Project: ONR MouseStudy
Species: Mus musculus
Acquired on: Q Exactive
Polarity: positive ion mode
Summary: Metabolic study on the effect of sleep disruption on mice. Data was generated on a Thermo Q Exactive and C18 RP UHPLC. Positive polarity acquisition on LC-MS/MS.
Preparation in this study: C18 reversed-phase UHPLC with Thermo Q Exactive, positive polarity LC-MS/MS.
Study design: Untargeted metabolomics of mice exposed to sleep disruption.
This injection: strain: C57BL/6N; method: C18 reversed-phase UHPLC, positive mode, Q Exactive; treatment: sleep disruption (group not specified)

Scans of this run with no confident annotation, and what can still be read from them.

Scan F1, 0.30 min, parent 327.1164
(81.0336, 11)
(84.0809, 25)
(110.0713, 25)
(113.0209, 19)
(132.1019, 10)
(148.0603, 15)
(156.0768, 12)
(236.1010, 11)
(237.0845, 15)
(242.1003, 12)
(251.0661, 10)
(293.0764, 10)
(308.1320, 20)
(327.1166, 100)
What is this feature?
Fragments with one fitting formula: 84.0809 C5H10N+. Possible markers: 84.0809 (lysine or pipecolate immonium). Formula: undetermined. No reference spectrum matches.

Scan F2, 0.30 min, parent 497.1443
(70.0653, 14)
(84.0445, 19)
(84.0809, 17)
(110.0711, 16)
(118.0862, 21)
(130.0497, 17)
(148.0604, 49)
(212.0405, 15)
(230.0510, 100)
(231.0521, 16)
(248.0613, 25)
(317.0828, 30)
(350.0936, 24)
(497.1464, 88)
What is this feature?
Precursor loses C6H12O6 to 317.0828. Fragments with one fitting formula: 130.0497 C5H8NO3+, 118.0862 C5H12NO2+, 84.0809 C5H10N+, 84.0445 C4H6NO+, 70.0653 C4H8N+. Possible markers: 84.0809 (lysine or pipecolate immonium), 84.0445 (glutamate or glutamine fragment). Formula: undetermined. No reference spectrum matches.

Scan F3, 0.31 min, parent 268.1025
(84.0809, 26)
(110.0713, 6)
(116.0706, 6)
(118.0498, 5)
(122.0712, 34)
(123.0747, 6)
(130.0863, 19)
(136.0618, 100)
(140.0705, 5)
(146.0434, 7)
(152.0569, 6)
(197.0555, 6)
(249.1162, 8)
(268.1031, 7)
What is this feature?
Ion C10H14N5O4+, likely [M+H]+ of C10H13N5O4; structure open. This scan alone may not settle the call. Confidence 0.78.
Candidates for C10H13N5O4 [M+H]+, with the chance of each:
  2'-Deoxyguanosine, N=c1nc(O)c2ncn(C3CC(O)C(CO)O3)c2[nH]1: 0.14
  Nc1nc(=O)c2ncn(C3OC(CO)CC3O)c2[nH]1: 0.06
  O=c1[nH]c(NC2CC(O)C(CO)O2)nc2nc[nH]c12: 0.04
  Oxetanocin G, N=c1nc(O)c2ncn(C3OC(CO)C3CO)c2[nH]1: 0.03
  not listed: 0.73
Fragment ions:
  84.0809 C5H10N+
  110.0713 C5H8N3+
  116.0706 C5H10NO2+
  118.0498 C4H8NO3+
  122.0712 C6H8N3+
  130.0863 C6H12NO2+
  136.0618 C5H6N5+
  140.0705 C7H10NO2+
  152.0569 C5H6N5O+
  197.0555 C8H9N2O4+
  268.1031 precursor

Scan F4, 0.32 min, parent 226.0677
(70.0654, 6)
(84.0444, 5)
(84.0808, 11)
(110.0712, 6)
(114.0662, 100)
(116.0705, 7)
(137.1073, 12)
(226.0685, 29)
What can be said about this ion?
Composition C8H13NNaO5+; not identified further. This ion alone may not settle the call.

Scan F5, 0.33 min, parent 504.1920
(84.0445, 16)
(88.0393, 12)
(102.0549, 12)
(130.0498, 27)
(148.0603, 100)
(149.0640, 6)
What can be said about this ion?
Composition C18H34NO15+; not identified further. This scan alone may not settle the call. Confidence 0.94.

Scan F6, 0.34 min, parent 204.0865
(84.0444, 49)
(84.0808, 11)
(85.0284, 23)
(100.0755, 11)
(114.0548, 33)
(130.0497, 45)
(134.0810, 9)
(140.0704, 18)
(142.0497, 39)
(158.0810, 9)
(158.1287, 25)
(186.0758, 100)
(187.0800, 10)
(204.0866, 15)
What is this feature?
Ion C8H14NO5+, likely [M+H]+ of C8H13NO5; structure open. Confidence 0.83.
Fragment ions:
  84.0444 C4H6NO+
  84.0808 C5H10N+
  85.0284 C4H5O2+
  100.0755 C5H10NO+
  114.0548 C5H8NO2+
  130.0497 C5H8NO3+
  134.0810 C5H12NO3+
  140.0704 C7H10NO2+
  142.0497 C6H8NO3+
  158.0810 C7H12NO3+
  186.0758 C8H12NO4+
  204.0866 precursor

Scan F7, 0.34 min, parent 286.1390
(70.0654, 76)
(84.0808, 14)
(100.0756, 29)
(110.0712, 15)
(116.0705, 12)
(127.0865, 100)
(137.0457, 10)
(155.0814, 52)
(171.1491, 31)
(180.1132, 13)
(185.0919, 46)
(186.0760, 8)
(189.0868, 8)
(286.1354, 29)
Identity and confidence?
Tentatively Glycyl-prolyl-hydroxyproline, NCC(=O)N1CCCC1C(=O)N1CC(O)CC1C(=O)O or a related isomer (C12H19N3O5, [M+H]+). Confidence 0.50.
Candidates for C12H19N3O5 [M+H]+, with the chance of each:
  Glycyl-prolyl-hydroxyproline, NCC(=O)N1CCCC1C(=O)N1CC(O)CC1C(=O)O: 0.39
  Gly-Pro-Hyp, NCC(=O)N1CCCC1C(=O)N1CCC(O)C1C(=O)O: 0.07
  O=C(NCC(=O)N1CC(O)CC1C(=O)O)C1CCCN1 (in silico): 0.03
  not listed: 0.51
Fragment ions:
  70.0654 C4H8N+
  84.0808 C5H10N+
  100.0756 C5H10NO+
  110.0712 C5H8N3+
  116.0705 C5H10NO2+
  127.0865 C6H11N2O+
  155.0814 C7H11N2O2+
  171.1491 C9H19N2O+
  180.1132 C9H14N3O+
  185.0919 C8H13N2O3+
  186.0760 C8H12NO4+
  189.0868 C7H13N2O4+

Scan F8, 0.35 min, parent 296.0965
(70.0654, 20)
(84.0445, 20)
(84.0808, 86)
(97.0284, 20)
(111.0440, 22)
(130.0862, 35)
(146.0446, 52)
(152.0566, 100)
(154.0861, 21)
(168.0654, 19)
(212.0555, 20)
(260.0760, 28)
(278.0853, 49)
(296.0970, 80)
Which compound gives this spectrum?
Ion C10H18NO9+, likely [M+H]+ of C10H17NO9; structure open. This scan alone may not settle the call. Confidence 0.90.
Candidates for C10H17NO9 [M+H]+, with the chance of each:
  O=C(O)CC(NCC1(O)OC(CO)C(O)C1O)C(=O)O: 0.09
  O=C(O)CC(NCC(=O)C(O)C(O)C(O)CO)C(=O)O: 0.04
  not listed: 0.87
Fragment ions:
  70.0654 C4H8N+
  84.0445 C4H6NO+
  84.0808 C5H10N+
  97.0284 C5H5O2+
  111.0440 C6H7O2+
  130.0862 C6H12NO2+
  146.0446 C5H8NO4+
  154.0861 C8H12NO2+
  168.0654 C8H10NO3+
  212.0555 C9H10NO5+
  260.0760 C10H14NO7+
  278.0853 C10H16NO8+
  296.0970 precursor

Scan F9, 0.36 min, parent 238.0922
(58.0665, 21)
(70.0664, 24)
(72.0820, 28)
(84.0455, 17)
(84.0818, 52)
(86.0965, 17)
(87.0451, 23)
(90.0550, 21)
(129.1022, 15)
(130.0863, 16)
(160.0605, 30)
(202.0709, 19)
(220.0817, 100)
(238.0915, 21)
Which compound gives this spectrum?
Ion C8H16NO7+, likely [M+H]+ of C8H15NO7; structure open. Confidence 0.85.
Candidates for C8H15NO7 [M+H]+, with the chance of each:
  N-acetyl-glucosaminic acid, CC(=O)NC(C(=O)O)C(O)C(O)C(O)CO: 0.11
  O=CC(NCC(=O)O)C(O)C(O)C(O)CO: 0.05
  not listed: 0.84
Fragment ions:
  84.0455 C4H6NO+
  84.0818 C5H10N+
  86.0965 C5H12N+
  87.0451 C4H7O2+
  90.0550 C3H8NO2+
  130.0863 C6H12NO2+
  160.0605 C6H10NO4+
  202.0709 C8H12NO5+
  220.0817 C8H14NO6+
  238.0915 precursor

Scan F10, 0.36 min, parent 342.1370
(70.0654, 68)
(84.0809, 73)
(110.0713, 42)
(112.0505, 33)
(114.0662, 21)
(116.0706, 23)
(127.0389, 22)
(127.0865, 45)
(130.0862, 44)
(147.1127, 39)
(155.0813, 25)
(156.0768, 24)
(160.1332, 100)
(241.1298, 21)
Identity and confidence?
Best ion formula, uncertain: C12H24NO10+. This scan alone may not settle the call. Confidence 0.72.
Fragment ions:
  70.0654 C4H8N+
  84.0809 C5H10N+
  116.0706 C5H10NO2+
  127.0389 C6H7O3+
  130.0862 C6H12NO2+
  160.1332 C8H18NO2+
  241.1298 C9H21O7+

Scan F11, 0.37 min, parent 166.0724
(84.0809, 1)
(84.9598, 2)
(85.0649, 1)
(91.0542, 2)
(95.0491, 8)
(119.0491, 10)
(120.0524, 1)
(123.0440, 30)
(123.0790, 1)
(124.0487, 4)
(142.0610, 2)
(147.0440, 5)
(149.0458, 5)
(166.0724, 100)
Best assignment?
Best ion formula, uncertain: C6H8N5O+.

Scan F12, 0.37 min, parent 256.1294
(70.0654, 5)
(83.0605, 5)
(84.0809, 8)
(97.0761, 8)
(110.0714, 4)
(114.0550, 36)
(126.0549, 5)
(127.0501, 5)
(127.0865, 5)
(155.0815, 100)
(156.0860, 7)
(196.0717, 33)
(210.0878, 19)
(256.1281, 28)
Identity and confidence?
Composition C11H18N3O4+; not identified further. This scan alone may not settle the call. Confidence 0.93.
Fragment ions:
  70.0654 C4H8N+
  83.0605 C4H7N2+
  84.0809 C5H10N+
  97.0761 C5H9N2+
  110.0714 C5H8N3+
  114.0550 C5H8NO2+
  126.0549 C6H8NO2+
  127.0501 C5H7N2O2+
  127.0865 C6H11N2O+
  155.0815 C7H11N2O2+
  196.0717 C8H10N3O3+
  210.0878 C9H12N3O3+
  256.1281 precursor

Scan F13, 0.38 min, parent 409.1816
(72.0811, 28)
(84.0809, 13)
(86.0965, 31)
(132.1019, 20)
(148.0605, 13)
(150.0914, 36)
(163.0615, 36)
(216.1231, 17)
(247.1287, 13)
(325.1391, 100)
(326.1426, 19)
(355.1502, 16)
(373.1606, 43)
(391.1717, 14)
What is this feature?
Ion C16H29N2O10+, likely [M+H]+ of C16H28N2O10; structure open. Confidence 0.84.
Candidates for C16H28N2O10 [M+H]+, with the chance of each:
  N-(1-deoxyfructos-1-yl)-isoleucyl-aspartate, CCC(C)C(NCC1(O)OCC(O)C(O)C1O)C(=O)NC(CC(=O)O)C(=O)O: 0.35
  N-(1-deoxyfructos-1-yl)-valyl-glutamate, CC(C)C(NCC1(O)OCC(O)C(O)C1O)C(=O)NC(CCC(=O)O)C(=O)O: 0.05
  CC(C)CC(NCC(=O)C(O)C(O)C(O)CO)C(=O)NC(CC(=O)O)C(=O)O (in silico): 0.04
  not listed: 0.56
Fragment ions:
  72.0811 C4H10N+
  84.0809 C5H10N+
  86.0965 C5H12N+
  132.1019 C6H14NO2+
  148.0605 C5H10NO4+
  150.0914 C9H12NO+
  216.1231 C10H18NO4+
  247.1287 C10H19N2O5+
  325.1391 C15H21N2O6+
  355.1502 C16H23N2O7+
  373.1606 C16H25N2O8+
  391.1717 C16H27N2O9+

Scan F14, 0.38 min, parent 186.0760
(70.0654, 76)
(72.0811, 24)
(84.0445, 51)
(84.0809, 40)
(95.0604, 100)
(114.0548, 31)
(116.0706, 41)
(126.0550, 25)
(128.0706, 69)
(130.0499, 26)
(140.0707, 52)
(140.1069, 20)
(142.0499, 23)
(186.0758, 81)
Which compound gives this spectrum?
Ion C8H12NO4+, likely [M+H]+ of C8H11NO4; structure open. Confidence 0.82.
Fragment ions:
  70.0654 C4H8N+
  72.0811 C4H10N+
  84.0445 C4H6NO+
  84.0809 C5H10N+
  114.0548 C5H8NO2+
  116.0706 C5H10NO2+
  126.0550 C6H8NO2+
  128.0706 C6H10NO2+
  130.0499 C5H8NO3+
  140.0707 C7H10NO2+
  142.0499 C6H8NO3+
  186.0758 precursor

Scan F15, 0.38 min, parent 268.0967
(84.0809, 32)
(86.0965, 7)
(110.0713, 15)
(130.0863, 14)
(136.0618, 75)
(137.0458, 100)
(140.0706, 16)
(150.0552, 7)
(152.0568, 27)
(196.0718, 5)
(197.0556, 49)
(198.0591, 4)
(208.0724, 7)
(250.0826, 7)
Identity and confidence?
Best ion formula, uncertain: C16H14NO3+. The call may need more than this one scan.
